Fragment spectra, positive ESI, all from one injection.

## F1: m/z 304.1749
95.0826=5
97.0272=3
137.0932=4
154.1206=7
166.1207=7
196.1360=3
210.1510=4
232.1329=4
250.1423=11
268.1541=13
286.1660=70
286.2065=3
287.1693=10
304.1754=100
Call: Mass differences fit 2 H2O to 268.1541, 3 H2O to 250.1423. Ion formula probably C14H26NO6+. This scan alone may not settle the call. Retention 1.5 min.

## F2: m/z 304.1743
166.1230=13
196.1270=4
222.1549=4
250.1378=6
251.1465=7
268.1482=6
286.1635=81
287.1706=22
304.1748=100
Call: Mass differences fit H2O to 286.1635. Ion formula probably C14H26NO6+. This scan alone may not settle the call. Retention 1.5 min.
Possible structures for C14H25NO6 [M+H]+ (probability): CC(C)CC1CC(=O)N(CC2(O)OCC(O)C(O)C2O)C1, p=0.19 | not listed, p=0.81

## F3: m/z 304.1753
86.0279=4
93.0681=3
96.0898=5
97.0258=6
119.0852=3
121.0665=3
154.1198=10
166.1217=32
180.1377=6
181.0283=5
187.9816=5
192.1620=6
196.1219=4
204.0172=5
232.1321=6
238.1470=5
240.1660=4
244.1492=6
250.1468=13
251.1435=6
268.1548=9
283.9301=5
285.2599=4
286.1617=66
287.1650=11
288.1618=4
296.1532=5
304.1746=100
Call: Mass differences fit 2 H2O to 268.1548. Ion formula probably C14H26NO6+. This scan alone may not settle the call. Retention 1.5 min.

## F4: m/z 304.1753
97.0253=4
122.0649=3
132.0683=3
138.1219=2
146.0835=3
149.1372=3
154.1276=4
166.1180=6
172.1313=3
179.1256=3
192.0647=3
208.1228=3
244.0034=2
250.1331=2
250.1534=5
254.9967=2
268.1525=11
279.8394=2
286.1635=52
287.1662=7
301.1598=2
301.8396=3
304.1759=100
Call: Mass differences fit H2O to 286.1635, 2 H2O to 268.1525. Ion formula probably C14H26NO6+. This scan alone may not settle the call. Retention 1.5 min.
Possible structures for C14H25NO6 [M+H]+ (probability): CC(C)CC1CC(=O)N(CC2(O)OCC(O)C(O)C2O)C1, p=0.19 | not listed, p=0.81

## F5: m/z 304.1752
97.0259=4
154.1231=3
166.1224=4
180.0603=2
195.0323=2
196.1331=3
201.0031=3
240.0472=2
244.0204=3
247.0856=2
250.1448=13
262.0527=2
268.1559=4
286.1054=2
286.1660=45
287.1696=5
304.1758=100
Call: Ion formula probably C14H26NO6+. This scan alone may not settle the call. Retention 1.5 min.

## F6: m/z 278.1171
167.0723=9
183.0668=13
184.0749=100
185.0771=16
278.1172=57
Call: Ranked ion formulas (unconfirmed): C18H16NO2+ (score 0.85, explains 62%). If right, neutral C18H15NO2, [M+H]+. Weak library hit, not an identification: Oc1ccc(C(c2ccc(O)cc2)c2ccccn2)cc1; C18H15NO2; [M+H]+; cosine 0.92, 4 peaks. Retention 2.3 min.

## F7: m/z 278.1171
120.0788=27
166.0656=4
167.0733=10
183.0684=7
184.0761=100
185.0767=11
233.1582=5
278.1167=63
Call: Ranked ion formulas (unconfirmed): C18H16NO2+ (score 0.86, explains 45%). If right, neutral C18H15NO2, [M+H]+. If C18H16NO2+: fragment formulas: 184.0761 C12H10NO+, 166.0656 C12H8N+. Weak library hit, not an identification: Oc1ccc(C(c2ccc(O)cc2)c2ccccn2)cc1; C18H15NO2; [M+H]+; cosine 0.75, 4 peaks. Retention 2.4 min.

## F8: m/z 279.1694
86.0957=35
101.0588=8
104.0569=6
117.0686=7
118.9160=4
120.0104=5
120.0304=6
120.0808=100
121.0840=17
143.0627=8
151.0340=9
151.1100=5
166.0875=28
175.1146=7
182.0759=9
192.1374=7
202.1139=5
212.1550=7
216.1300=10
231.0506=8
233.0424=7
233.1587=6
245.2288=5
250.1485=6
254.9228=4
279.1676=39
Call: Tentatively H-Leu-Phe-OH, CC(C)CC(N)C(=O)NC(Cc1ccccc1)C(=O)O or a related isomer (C15H22N2O3, [M+H]+). Likely class: Carboxylic acids and derivatives. Retention 2.5 min.
Possible structures for C15H22N2O3 [M+H]+ (probability): H-Leu-Phe-OH, CC(C)CC(N)C(=O)NC(Cc1ccccc1)C(=O)O, p=0.22 | H-Ile-Phe, CCC(C)C(N)C(=O)NC(Cc1ccccc1)C(=O)O, p=0.06 | not listed, p=0.72

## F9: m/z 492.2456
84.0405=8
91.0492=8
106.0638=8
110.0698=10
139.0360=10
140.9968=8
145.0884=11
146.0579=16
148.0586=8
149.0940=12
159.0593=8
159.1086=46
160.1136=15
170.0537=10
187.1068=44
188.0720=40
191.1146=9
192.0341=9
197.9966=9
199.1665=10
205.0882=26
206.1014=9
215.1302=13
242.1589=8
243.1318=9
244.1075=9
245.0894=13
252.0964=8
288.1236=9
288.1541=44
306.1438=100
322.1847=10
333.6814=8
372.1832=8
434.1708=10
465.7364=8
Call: Ion C23H34N5O7+, likely [M+H]+ of C23H33N5O7; structure open. This scan alone may not settle the call. Retention 2.5 min.
Possible structures for C23H33N5O7 [M+H]+ (probability): CC(C)C(NC(=O)C(N)CO)C(=O)NC(C(=O)NC(Cc1c[nH]c2ccccc12)C(=O)O)C(C)O (in silico), p=0.16 | not listed, p=0.84

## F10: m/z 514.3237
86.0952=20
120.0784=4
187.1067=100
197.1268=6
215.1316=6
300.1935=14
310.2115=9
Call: Peaks explained: 310.2115 C16H28N3O3+, 187.1067 C8H15N2O3+, 86.0952 C5H12N+. Ion formula probably C24H44N5O7+. Retention 2.5 min.
Possible structures for C24H43N5O7 [M+H]+ (probability): CCC(C)C(NC(=O)C(NC(=O)C(N)CC(C)C)C(C)O)C(=O)N1CCCC1C(=O)NC(C)C(=O)O (in silico), p=0.12 | not listed, p=0.88

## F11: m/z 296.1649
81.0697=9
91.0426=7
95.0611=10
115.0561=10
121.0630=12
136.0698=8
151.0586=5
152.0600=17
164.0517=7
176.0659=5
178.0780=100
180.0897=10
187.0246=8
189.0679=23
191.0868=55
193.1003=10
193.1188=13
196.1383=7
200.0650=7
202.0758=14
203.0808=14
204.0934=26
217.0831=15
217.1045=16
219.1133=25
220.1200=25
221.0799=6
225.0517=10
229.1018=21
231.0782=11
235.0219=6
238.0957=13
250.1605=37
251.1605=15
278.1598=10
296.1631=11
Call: Composition C19H22NO2+; not identified further. This scan alone may not settle the call. Retention 2.6 min.

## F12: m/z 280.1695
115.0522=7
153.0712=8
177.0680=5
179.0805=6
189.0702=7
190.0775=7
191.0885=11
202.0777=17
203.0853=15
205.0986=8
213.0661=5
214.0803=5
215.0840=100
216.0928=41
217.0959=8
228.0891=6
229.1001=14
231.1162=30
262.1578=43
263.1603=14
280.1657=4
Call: Mass differences fit H2O to 262.1578. Ion formula probably C19H22NO+. This scan alone may not settle the call. Retention 2.7 min.

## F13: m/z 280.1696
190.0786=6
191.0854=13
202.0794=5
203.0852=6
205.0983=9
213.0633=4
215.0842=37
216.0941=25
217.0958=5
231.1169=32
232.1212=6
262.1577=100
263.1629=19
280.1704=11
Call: Mass differences fit H2O to 262.1577. [M+H]+ of C19H21NO, probably E-10-Hydroxynortriptyline, CNCCC=C1c2ccccc2CC(O)c2ccccc21. This scan alone may not settle the call. Retention 2.7 min.
Possible structures for C19H21NO [M+H]+ (probability): E-10-Hydroxynortriptyline, CNCCC=C1c2ccccc2CC(O)c2ccccc21, p=0.73 | not listed, p=0.27

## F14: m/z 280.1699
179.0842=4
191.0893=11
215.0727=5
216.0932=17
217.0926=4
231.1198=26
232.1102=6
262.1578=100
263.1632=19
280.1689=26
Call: Mass differences fit H2O to 262.1578. [M+H]+ of C19H21NO, probably E-10-Hydroxynortriptyline, CNCCC=C1c2ccccc2CC(O)c2ccccc21. This scan alone may not settle the call. Retention 2.7 min.
Possible structures for C19H21NO [M+H]+ (probability): E-10-Hydroxynortriptyline, CNCCC=C1c2ccccc2CC(O)c2ccccc21, p=0.73 | not listed, p=0.27

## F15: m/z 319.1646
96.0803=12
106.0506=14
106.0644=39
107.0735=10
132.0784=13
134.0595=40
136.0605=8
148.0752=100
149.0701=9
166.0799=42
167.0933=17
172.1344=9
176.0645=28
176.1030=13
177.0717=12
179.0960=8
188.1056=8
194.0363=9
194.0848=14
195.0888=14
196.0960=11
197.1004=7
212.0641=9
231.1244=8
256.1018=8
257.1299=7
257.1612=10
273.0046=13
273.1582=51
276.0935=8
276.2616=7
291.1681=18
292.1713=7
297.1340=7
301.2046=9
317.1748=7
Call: Mass differences fit CO to 291.1681, CH2O2 to 273.1582. Ion C17H23N2O4+, likely [M+H]+ of C17H22N2O4; structure open. Retention 2.8 min.

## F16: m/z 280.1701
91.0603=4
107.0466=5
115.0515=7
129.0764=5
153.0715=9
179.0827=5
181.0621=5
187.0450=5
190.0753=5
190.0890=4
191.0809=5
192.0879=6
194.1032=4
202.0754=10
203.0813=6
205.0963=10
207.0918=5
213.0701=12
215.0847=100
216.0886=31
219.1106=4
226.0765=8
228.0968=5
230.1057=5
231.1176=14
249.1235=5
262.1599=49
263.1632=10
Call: Mass differences fit H2O to 262.1599. Composition C19H22NO+; not identified further. This scan alone may not settle the call. Much of the strong signal is not assigned to this ion. Retention 2.8 min.

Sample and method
Source: Homo sapiens
MS platform: maXis
Sample metadata: material: feces; clinical group: liver cirrhosis; method: reverse phase C18, ESI positive, maXis II; extract: methanol-water (1:1)
Project: twin study
Keywords: fecal, NAFLD, twins
